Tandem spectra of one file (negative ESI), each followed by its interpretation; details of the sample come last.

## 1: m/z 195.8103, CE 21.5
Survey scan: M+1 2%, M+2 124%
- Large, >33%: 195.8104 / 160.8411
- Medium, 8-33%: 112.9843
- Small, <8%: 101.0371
Reads as inorganic or metal-containing ion. Observed at 2005 s.

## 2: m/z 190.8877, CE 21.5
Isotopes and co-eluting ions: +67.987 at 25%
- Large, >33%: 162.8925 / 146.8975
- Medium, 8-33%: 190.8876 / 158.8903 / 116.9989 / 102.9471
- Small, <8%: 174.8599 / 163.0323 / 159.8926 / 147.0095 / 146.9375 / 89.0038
Reads as inorganic or metal-containing ion. Observed at 2004 s.

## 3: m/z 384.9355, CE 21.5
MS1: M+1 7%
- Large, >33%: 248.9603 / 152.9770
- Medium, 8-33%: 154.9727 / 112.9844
Reads as inorganic or metal-containing ion. Observed at 2006 s.

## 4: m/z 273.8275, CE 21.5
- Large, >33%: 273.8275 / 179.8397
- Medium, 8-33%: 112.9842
Reads as inorganic or metal-containing ion. Observed at 2005 s.

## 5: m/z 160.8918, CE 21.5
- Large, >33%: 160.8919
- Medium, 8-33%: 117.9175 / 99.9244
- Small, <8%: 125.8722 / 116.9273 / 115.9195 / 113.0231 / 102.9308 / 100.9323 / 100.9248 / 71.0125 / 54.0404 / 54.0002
Reads as inorganic or metal-containing ion. The spectrum may be mixed. Observed at 2005 s.

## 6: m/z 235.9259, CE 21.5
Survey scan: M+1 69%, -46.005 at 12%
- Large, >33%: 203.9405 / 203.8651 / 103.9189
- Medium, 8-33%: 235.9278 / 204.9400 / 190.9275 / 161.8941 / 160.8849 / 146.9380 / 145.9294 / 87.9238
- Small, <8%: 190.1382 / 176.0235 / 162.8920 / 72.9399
Reads as inorganic or metal-containing ion. Observed at 2005 s.

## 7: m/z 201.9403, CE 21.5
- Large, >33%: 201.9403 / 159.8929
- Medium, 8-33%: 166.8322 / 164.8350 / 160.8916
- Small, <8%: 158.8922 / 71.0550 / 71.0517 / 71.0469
Reads as inorganic or metal-containing ion. The spectrum may be mixed. Observed at 2006 s.

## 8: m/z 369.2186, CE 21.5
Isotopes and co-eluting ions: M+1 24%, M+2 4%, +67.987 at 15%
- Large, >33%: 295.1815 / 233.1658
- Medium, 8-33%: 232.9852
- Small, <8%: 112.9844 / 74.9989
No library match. Candidate ion formulas, none certain: C22H29N2O3- 0.88. Top candidate: [M-H]- of C22H30N2O3. If C22H29N2O3-: assigned ions: 295.1815 C19H23N2O-, 233.1658 C14H21N2O-. Observed at 2006 s.

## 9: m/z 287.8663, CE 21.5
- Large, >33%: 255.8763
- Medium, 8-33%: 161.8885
Reads as inorganic or metal-containing ion. A better scan would help confirm this. Observed at 2007 s.

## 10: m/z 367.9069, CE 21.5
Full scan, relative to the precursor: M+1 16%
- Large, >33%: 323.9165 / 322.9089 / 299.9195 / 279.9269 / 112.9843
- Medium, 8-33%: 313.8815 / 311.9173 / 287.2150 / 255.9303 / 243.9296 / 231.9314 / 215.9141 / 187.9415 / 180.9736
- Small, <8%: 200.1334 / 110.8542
Reads as inorganic or metal-containing ion. Observed at 2006 s.

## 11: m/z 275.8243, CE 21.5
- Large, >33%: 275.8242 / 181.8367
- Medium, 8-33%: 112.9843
Reads as inorganic or metal-containing ion. A better scan would help confirm this. Observed at 2003 s.

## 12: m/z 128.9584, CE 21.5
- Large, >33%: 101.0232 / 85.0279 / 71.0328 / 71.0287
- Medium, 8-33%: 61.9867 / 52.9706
Reads as inorganic or metal-containing ion. A better scan would help confirm this. The spectrum may be mixed. Observed at 2005 s.

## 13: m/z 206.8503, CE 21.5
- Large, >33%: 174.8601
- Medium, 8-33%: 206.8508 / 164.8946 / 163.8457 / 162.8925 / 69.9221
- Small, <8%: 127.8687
Reads as inorganic or metal-containing ion. The spectrum may be mixed. Observed at 2005 s.

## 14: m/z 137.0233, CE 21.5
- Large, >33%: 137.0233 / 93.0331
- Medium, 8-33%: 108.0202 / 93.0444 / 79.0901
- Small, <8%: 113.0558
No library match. No confident formula. Neutral losses: CO2 to 93.0331. Observed at 2004 s.

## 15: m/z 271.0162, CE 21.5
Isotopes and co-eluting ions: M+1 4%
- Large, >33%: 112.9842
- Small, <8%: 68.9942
Reads as inorganic or metal-containing ion. A better scan would help confirm this. Observed at 2006 s.

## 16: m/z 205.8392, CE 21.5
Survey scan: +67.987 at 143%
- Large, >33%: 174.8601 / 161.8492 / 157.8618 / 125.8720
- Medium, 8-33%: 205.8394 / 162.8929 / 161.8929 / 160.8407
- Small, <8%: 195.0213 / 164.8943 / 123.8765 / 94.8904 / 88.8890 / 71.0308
Reads as inorganic or metal-containing ion. Observed at 2003 s.

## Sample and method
Sample origin: Solanum lycopersicum
MS platform: Thermo Q Exactive Plus Orbitrap
Preparation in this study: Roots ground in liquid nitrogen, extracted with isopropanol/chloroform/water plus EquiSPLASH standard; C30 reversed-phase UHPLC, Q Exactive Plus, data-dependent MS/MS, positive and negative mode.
Run details: strain: Moneymaker; method: C30 reversed phase, negative mode; treatment: control (no waterlogging); material: roots; extract: isopropanol/chloroform/methanol lipid extraction
Project: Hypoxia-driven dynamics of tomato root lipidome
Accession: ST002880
